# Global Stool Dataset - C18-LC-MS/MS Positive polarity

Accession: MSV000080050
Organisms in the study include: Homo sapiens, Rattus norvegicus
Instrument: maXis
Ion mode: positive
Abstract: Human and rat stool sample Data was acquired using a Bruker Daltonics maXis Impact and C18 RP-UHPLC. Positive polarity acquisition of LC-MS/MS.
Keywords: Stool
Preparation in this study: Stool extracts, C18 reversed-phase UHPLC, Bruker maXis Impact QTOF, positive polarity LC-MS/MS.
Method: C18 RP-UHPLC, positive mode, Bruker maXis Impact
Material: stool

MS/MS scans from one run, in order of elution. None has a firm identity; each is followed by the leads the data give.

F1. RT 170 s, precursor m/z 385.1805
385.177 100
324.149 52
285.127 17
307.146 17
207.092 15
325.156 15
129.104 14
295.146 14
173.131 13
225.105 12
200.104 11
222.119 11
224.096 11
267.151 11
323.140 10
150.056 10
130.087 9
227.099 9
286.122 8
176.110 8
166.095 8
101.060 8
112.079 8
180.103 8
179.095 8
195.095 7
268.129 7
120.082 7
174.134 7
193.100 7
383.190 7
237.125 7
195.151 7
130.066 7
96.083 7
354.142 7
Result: Precursor loses C2H4O2 to 325.156. Small ions: 174.134 C6H16N5O+, 130.087 C6H12NO2+, 130.066 C9H8N+. Candidate ion formulas, none certain: C18H29N2O5S+ (91% of fragment height). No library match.

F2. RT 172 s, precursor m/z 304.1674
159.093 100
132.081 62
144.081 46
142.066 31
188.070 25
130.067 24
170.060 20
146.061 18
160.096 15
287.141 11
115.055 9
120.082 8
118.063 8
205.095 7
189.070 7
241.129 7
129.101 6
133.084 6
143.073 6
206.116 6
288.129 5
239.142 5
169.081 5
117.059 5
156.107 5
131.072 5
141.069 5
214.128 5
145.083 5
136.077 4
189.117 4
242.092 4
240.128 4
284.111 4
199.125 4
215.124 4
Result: [M+H]+ of C16H21N3O3; a weak lead is tryptophylvaline, CC(C)C(NC(=O)C(N)Cc1c[nH]c2ccccc12)C(=O)O or something close to it. Class: Carboxylic acids and derivatives. Estimated probability 0.70.
Chance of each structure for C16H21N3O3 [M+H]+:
  tryptophylvaline, CC(C)C(NC(=O)C(N)Cc1c[nH]c2ccccc12)C(=O)O, p=0.70
  not listed, p=0.30
Assigned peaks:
  115.055: C9H7+
  129.101: C6H13N2O+
  132.081: C9H10N+
  136.077: C8H10NO+
  141.069: C11H9+
  142.066: C10H8N+
  144.081: C10H10N+
  146.061: C9H8NO+
  159.093: C10H11N2+
  170.060: C11H8NO+
  188.070: C11H10NO2+
  189.070: C15H9+
  206.116: C12H16NO2+ (C4H6N2O lost)
  242.092: C13H12N3O2+ (C3H10O lost)
  287.141: C16H19N2O3+ (NH3 lost)

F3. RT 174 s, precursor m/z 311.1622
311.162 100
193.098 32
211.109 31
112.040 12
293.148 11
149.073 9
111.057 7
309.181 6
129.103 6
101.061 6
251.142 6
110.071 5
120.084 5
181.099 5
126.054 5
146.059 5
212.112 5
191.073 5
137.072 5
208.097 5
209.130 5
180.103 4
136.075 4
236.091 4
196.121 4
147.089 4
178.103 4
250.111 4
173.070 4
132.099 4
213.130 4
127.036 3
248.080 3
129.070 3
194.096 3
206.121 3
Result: Precursor loses C2H4O2 to 251.142. Small ions: 129.103 C6H13N2O+, 129.070 C10H9+, 112.040 C5H6NO2+, 101.061 C5H9O2+. No formula scored well. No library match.

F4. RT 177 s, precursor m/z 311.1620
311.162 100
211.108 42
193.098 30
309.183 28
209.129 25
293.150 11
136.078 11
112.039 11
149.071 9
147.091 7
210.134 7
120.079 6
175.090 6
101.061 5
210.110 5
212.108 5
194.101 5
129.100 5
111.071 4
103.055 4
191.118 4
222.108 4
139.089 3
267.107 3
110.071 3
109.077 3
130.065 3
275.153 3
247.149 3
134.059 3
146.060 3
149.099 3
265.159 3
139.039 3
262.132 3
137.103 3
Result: Precursor loses H2O to 293.150. Small ions: 130.065 C9H8N+, 112.039 C5H6NO2+, 109.077 C6H9N2+, 103.055 C8H7+. No formula scored well. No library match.

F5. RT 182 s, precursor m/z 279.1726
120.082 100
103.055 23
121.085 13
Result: Ion formula C15H23N2O3+; adduct and structure open. Some main peaks are unassigned, so the spectrum may be mixed.

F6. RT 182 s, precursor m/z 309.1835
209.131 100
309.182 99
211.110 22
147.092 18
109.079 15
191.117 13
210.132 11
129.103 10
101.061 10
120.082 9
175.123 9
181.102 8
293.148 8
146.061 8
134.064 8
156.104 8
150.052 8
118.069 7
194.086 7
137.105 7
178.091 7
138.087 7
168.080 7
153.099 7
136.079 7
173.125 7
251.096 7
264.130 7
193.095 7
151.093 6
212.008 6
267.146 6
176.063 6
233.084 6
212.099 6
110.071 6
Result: Tentative composition C16H25N2O4+. This scan alone may not settle the call.

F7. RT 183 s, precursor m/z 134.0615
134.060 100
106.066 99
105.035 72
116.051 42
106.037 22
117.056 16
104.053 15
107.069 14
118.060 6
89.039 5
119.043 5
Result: Likely formula C8H7NO ([M+H]+, ion C8H8NO+). Estimated probability 0.77.
Chance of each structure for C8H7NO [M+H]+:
  2-Oxindole, O=C1Cc2ccccc2N1, p=0.22
  5-hydroxyindole, Oc1ccc2[nH]ccc2c1, p=0.06
  2H-1,2-benzoxazine, C1=Cc2ccccc2ON1, p=0.04
  4-Hydroxyindole, Oc1cccc2[nH]ccc12, p=0.03
  not listed, p=0.65
Assigned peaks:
  89.039: C7H5+ (CH3NO lost)
  105.035: C7H5O+ (CH3N lost)
  106.066: C7H8N+ (CO lost)
  116.051: C8H6N+ (H2O lost)
  134.060: C8H8NO+ precursor

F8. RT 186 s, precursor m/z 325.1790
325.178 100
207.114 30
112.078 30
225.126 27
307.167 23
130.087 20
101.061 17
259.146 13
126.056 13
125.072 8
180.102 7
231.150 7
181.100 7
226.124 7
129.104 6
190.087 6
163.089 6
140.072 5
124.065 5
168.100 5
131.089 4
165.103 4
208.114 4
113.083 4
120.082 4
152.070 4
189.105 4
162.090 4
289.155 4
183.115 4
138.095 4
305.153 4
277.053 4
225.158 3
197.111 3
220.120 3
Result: Tentative composition C16H25N2O5+. This scan alone may not settle the call.

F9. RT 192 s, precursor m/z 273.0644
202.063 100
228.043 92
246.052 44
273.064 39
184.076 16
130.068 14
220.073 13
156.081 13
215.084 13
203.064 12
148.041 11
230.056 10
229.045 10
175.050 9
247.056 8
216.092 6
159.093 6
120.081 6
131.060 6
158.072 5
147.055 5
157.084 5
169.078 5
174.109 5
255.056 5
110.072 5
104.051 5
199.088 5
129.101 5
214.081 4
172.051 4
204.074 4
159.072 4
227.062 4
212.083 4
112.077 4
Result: Tentative composition C12H9N4O4+. This scan alone may not settle the call. Estimated probability 0.68.
Chance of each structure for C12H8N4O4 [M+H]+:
  7-methyl-2,4-dioxo-1H-benzo[g]pteridine-8-carboxylic acid, Cc1cc2nc3c(=O)[nH]c(=O)[nH]c3nc2cc1C(=O)O, p=0.04
  N#Cc1cnn(-c2cc(C(=O)O)cc(C(=O)O)c2)c1N, p=0.03
  10-methyl-2,4-dioxobenzo[g]pteridine-7-carboxylic acid, Cn1c2nc(=O)[nH]c(=O)c-2nc2cc(C(=O)O)ccc21, p=0.03
  not listed, p=0.90
Assigned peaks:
  131.060: C8H7N2+
  147.055: C8H7N2O+
  158.072: C9H8N3+
  172.051: C9H6N3O+
  175.050: C9H7N2O2+ (C3H2N2O2 lost)
  202.063: C10H8N3O2+ (C2HNO2 lost)
  230.056: C11H8N3O3+ (HNCO lost)
  246.052: C11H8N3O4+ (HCN lost)
  273.064: C12H9N4O4+ precursor

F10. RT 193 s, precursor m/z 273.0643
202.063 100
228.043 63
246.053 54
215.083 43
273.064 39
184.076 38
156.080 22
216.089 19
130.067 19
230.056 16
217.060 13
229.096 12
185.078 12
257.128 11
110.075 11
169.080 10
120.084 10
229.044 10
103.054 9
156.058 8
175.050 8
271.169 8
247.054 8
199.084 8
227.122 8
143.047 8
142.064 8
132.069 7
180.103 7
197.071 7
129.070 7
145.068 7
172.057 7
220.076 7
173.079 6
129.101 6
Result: Precursor loses HCN to 246.053, CH3NO to 228.043. No formula scored well. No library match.

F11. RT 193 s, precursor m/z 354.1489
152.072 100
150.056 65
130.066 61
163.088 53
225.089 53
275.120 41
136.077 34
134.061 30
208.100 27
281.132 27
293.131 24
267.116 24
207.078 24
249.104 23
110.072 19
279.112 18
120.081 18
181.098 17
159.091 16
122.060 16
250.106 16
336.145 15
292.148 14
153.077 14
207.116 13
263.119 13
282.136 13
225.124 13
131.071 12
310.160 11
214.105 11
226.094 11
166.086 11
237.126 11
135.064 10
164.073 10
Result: Likely formula C19H19N3O4 ([M+H]+, ion C19H20N3O4+). Estimated probability 0.84.
Chance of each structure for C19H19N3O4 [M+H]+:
  Cc1ncc(CO)c(C2NC(C(=O)O)Cc3c2[nH]c2ccccc32)c1O, p=0.46
  Cc1ncc(CO)c(C=NC(Cc2c[nH]c3ccccc23)C(=O)O)c1O, p=0.09
  O=C(O)C1=CC(=CC=NC(Cc2c[nH]c3ccccc23)C(=O)O)CCN1, p=0.03
  not listed, p=0.42
Assigned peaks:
  120.081: C8H10N+
  122.060: C7H8NO+
  130.066: C9H8N+
  134.061: C8H8NO+
  136.077: C8H10NO+
  150.056: C8H8NO2+
  152.072: C8H10NO2+
  159.091: C10H11N2+
  166.086: C9H12NO2+
  181.098: C9H13N2O2+
  207.078: C10H11N2O3+
  207.116: C16H15+
  250.106: C13H16NO4+
  263.119: C17H15N2O+ (C2H5NO3 lost)
  275.120: C18H15N2O+ (CH5NO3 lost)
  279.112: C17H15N2O2+ (C2H5NO2 lost)

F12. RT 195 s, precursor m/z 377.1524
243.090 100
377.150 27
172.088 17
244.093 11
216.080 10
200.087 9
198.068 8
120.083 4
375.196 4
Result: Candidate ion formulas, none certain: C19H25N2O4S+ (90% of fragment height). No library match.

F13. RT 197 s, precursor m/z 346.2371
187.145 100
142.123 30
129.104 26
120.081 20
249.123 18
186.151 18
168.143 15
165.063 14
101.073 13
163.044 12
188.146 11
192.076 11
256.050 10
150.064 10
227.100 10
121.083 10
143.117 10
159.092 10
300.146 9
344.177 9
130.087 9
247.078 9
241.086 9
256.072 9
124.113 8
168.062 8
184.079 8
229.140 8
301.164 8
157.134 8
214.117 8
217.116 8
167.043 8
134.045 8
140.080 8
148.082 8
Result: Tentative composition C21H32NO3+. This scan alone may not settle the call. Some main peaks are unassigned, so the spectrum may be mixed.

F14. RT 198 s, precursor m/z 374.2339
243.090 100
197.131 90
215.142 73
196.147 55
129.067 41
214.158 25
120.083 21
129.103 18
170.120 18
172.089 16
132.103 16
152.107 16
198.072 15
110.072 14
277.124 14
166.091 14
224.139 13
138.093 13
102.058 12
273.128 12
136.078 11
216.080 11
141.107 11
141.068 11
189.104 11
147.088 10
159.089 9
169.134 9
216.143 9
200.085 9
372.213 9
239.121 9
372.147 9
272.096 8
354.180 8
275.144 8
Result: Tentative composition C22H32NO4+. This scan alone may not settle the call. Estimated probability 0.74.
Assigned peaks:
  152.107: C9H14NO+
  197.131: C15H17+
  214.158: C15H20N+
  215.142: C15H19O+
  275.144: C20H19O+ (C2H13NO3 lost)

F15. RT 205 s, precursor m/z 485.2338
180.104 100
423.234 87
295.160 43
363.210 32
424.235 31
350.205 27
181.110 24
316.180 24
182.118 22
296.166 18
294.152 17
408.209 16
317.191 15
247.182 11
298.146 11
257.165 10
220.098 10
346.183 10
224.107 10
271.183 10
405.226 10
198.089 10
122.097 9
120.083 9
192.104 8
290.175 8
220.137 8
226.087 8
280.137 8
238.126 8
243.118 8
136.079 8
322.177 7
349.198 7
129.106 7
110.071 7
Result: Tentative composition C23H34N4NaO6+. Another ion of the same compound would help confirm this. Estimated probability 0.51.
Assigned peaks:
  110.071: C5H8N3+
  122.097: C8H12N+
  182.118: C10H16NO2+
  224.107: C15H14NO+
  226.087: C14H12NO2+
  243.118: C19H15+
  247.182: C15H23N2O+
  257.165: C16H21N2O+

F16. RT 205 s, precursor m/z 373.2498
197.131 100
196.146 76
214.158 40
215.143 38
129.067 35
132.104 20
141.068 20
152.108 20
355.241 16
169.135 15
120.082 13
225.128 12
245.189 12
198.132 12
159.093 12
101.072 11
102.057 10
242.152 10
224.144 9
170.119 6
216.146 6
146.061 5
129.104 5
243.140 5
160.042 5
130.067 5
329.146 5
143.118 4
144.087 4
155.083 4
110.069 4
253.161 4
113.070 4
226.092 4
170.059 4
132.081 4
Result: Candidate ion formulas, none certain: C22H33N2O3+ (64% of fragment height). The first would be C22H32N2O3 as [M+H]+. If C22H33N2O3+: peaks explained: 245.189 C17H25O+, 242.152 C16H20NO+, 225.128 C16H17O+, 224.144 C16H18N+, 215.143 C15H19O+, 214.158 C15H20N+, 197.131 C15H17+, 170.059 C11H8NO+, 159.093 C10H11N2+, 152.108 C9H14NO+, 146.061 C9H8NO+, 143.118 C7H15N2O+, 132.081 C9H10N+, 129.067 C5H9N2O2+, 113.070 C5H9N2O+. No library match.
